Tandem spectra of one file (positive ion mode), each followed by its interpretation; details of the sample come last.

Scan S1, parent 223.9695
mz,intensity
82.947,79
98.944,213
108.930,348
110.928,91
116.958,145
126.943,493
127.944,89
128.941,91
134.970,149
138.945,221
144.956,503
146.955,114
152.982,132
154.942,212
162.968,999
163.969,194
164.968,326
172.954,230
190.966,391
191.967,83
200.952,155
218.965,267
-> Reads as inorganic or metal-containing ion. Retention time: 0.2 min.

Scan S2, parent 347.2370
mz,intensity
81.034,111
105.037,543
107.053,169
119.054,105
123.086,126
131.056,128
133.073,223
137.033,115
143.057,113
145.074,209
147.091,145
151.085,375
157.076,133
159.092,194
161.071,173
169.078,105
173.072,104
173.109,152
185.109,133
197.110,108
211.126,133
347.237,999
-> Small ions: 81.034 C5H5O+. Retention time: 4.4 min.

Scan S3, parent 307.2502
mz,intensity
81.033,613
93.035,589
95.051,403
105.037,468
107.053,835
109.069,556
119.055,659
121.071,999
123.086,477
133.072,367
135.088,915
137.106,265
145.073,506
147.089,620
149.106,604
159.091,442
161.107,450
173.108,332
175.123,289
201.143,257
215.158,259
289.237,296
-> Small ions: 161.107 C10H13N2+, 81.033 C5H5O+. Retention time: 5.5 min.

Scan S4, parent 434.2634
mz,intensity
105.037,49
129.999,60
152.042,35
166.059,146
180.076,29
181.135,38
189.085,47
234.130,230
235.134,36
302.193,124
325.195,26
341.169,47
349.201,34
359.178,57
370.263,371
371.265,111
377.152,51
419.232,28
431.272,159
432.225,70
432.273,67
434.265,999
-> No annotation. Retention time: 5.6 min.

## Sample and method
Organism or sample type: Sarcophyton trocheliophorum
Acquired on: maXis
Preparation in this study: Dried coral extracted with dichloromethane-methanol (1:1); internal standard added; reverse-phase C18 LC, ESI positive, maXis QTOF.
Method: C18 reverse phase, ESI positive, maXis
Material: soft coral tissue, dried
Extract: dichloromethane-methanol (1:1)
Latitude and longitude as deposited: 7.08 N, 134.26 E
Dataset: Sarcophyton coral samples from Palau
MassIVE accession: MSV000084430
